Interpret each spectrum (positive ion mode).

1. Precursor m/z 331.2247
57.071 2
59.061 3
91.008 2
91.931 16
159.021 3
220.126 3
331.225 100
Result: Fragments with one fitting formula: 59.061 C2H7N2+, 57.071 C4H9+. No confident formula. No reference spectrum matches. tR 3.7 min.

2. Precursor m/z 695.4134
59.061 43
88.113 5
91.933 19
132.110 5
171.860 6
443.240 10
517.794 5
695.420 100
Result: Fragments with one fitting formula: 88.113 C5H14N+, 59.061 C2H7N2+. No confident formula. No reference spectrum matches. tR 3.7 min.

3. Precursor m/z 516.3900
57.071 29 C4H9+
59.061 27
71.086 44 C5H11+
85.102 39 C6H13+
87.045 5 C4H7O2+
88.113 6
89.060 100
91.932 15
93.070 14 C7H9+
102.128 5
119.086 6 C9H11+
121.065 68 C8H9O+
122.069 3
133.086 60
147.081 15 C10H11O+
165.092 33 C10H13O2+
177.112 14
209.118 14 C12H17O3+
261.222 23 C18H29O+
305.248 24
315.278 3
355.283 4
359.208 54 C18H31O7+
360.209 3
360.887 3
499.364 92 C28H51O7+
500.367 19
516.391 35 precursor
Result: [M+NH4]+ of C28H50O7; a weak lead is CCCCCCCCCCc1ccc(OCCOCCOCCOCCOCCOCCO)cc1 or something close to it. tR 3.6 min.
Possible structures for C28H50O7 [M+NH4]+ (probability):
  CCCCCCCCCCc1ccc(OCCOCCOCCOCCOCCOCCO)cc1 (30%)
  CCCCCCCC(C)(C)c1ccc(OCCOCCOCCOCCOCCOCCO)cc1 (in silico) (3%)
  other (67%)

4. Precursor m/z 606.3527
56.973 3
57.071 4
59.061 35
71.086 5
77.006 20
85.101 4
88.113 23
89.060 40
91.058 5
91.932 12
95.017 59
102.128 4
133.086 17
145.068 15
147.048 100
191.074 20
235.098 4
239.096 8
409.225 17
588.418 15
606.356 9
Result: Fragments with one fitting formula: 89.060 C4H9O2+, 88.113 C5H14N+, 71.086 C5H11+, 59.061 C2H7N2+. Often a marker: 89.060 (polyethylene glycol unit); isomers are possible. No confident formula. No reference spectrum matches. tR 3.7 min.

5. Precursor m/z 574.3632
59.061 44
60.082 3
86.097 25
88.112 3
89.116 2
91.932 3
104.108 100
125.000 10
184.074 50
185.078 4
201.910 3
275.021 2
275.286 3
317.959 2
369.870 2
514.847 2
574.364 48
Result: Fragments with one fitting formula: 104.108 C5H14NO+, 86.097 C5H12N+, 59.061 C2H7N2+. Often a marker: 104.108 (choline); isomers are possible. No confident formula. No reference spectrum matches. tR 3.6 min.

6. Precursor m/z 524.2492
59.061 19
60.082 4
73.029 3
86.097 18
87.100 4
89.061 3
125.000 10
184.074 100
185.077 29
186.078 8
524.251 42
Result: Fragments with one fitting formula: 86.097 C5H12N+, 59.061 C2H7N2+. No confident formula. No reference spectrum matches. tR 3.7 min.

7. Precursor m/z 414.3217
57.071 12 C4H9+
59.061 9
71.086 36 C5H11+
85.102 20 C6H13+
88.113 2
89.060 47
91.055 4
91.931 2
93.071 9 C7H9+
95.050 2
119.086 7 C9H11+
121.065 62 C8H9O+
122.069 4
133.086 18
147.081 4
165.091 26 C10H13O2+
177.112 5
183.102 4
209.117 6 C12H17O3+
247.206 6
271.154 100 C14H23O5+
272.158 12
291.232 5
397.296 30 C23H41O5+
398.299 7
Result: C23H44NO5+; most likely C23H40O5 as [M+NH4]+. No structure assigned. tR 3.7 min.
Possible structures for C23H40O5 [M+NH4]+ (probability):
  CCCCCCC(C)(C)c1ccc(OCCOCCOCCOCCO)cc1 (30%)
  other (70%)

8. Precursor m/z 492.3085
57.071 14 C4H9+
59.061 100
71.086 18 C5H11+
85.102 13 C6H13+
88.113 21
89.060 72
91.930 4
102.129 33
133.086 34
140.069 13
155.027 16 C8H8ClO+
169.042 10 C9H10ClO+
183.058 6 C10H12ClO+
199.053 4 C10H12ClO2+
251.047 10 C13H12ClO3+
281.167 78
282.172 10
307.110 4
321.029 16
325.194 12
349.142 9 C16H26ClO6+
363.174 12
369.218 5
377.093 29
433.153 5
475.284 79 C25H44ClO6+
476.288 17
492.307 5 precursor
Result: Ion formula probably C25H47ClNO6+. tR 3.7 min.

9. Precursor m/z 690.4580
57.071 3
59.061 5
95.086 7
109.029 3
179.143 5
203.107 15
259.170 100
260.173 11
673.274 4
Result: Fragments with one fitting formula: 95.086 C7H11+, 59.061 C2H7N2+. No confident formula. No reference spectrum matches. tR 3.7 min.

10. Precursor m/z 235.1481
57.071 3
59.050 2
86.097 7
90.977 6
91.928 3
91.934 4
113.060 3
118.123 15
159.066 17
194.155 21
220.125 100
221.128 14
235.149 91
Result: Fragments with one fitting formula: 118.123 C6H16NO+, 86.097 C5H12N+. No confident formula. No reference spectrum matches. tR 3.6 min.

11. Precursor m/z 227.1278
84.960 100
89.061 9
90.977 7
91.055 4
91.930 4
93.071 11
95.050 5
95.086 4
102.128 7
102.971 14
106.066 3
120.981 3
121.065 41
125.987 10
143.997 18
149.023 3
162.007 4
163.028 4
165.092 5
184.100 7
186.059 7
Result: Ion formula probably C12H19O4+. Some main peaks are unassigned, so the spectrum may be mixed. tR 3.7 min.

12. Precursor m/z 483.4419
57.071 18 C4H9+
59.061 13
71.086 20 C5H11+
83.050 2
85.102 17 C6H13+
88.113 100
89.060 13
91.930 3
101.060 14 C5H9O2+
111.045 11 C6H7O2+
129.055 12 C6H9O3+
133.086 6
147.065 11 C6H11O4+
283.176 7
297.244 6 C18H33O3+
Result: C30H59O4+; most likely C30H58O4 as [M+H]+. No structure assigned. Class: Fatty Acyls. This scan alone may not settle the call. tR 3.7 min.
Possible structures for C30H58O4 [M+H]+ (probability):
  bis(10-methylundecyl) hexanedioate, CC(C)CCCCCCCCCOC(=O)CCCCC(=O)OCCCCCCCCCC(C)C (21%)
  didodecyl hexanedioate, CCCCCCCCCCCCOC(=O)CCCCC(=O)OCCCCCCCCCCCC (8%)
  bis(2-ethyldecyl) hexanedioate, CCCCCCCCC(CC)COC(=O)CCCCC(=O)OCC(CC)CCCCCCCC (4%)
  bis(2-butyloctyl) hexanedioate, CCCCCCC(CCCC)COC(=O)CCCCC(=O)OCC(CCCC)CCCCCC (4%)
  other (63%)

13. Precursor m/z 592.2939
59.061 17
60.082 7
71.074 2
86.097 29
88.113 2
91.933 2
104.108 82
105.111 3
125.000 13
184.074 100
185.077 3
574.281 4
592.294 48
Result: Fragments with one fitting formula: 104.108 C5H14NO+, 86.097 C5H12N+, 60.082 C3H10N+, 59.061 C2H7N2+. Often a marker: 104.108 (choline); isomers are possible. No confident formula. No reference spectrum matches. tR 3.7 min.

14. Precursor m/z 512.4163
57.071 27 C4H9+
59.061 24
71.086 33 C5H11+
73.029 2
85.102 22 C6H13+
89.060 100 C4H9O2+
91.929 5
99.118 2
101.060 11 C5H9O2+
111.045 11 C6H7O2+
129.055 13 C6H9O3+
133.086 54 C6H13O3+
147.065 9 C6H11O4+
177.113 13 C8H17O4+
311.259 5
327.202 72 C14H31O8+
328.206 8
495.391 5 C26H55O8+
512.416 12 precursor
Result: [M+NH4]+ of C26H54O8; a weak lead is Dodecylheptaglycol, CCCCCCCCCCCCOCCOCCOCCOCCOCCOCCOCCO or something close to it. tR 3.7 min.
Possible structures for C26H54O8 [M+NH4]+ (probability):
  Dodecylheptaglycol, CCCCCCCCCCCCOCCOCCOCCOCCOCCOCCOCCO (66%)
  other (34%)

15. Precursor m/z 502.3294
57.071 6 C4H9+
59.061 10
67.055 7 C5H7+
69.071 5 C5H9+
71.074 10
71.086 9 C5H11+
81.071 10 C6H9+
85.102 6 C6H13+
86.097 73 C5H12N+
89.060 30
91.930 5
93.070 5 C7H9+
95.086 6 C7H11+
121.065 13 C8H9O+
125.000 22 C2H6O4P+
133.086 12
133.101 5 C10H13+
147.081 6 C10H11O+
163.016 26 C5H8O4P+
165.091 6 C10H13O2+
181.026 5 C5H10O5P+
184.074 7 C5H15NO4P+
247.206 6 C17H27O+
291.233 9 C19H31O2+
359.207 9
443.253 6
485.348 27
502.329 100 precursor
Result: Ion formula probably C26H49NO6P+. tR 3.7 min.

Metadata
Species: Homo sapiens
Instrument: Q-Exactive
Preparation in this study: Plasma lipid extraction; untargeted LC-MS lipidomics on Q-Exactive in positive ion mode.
Method: positive mode LC-MS, Q-Exactive
Clinical group: early-stage lung cancer
Material: plasma
Data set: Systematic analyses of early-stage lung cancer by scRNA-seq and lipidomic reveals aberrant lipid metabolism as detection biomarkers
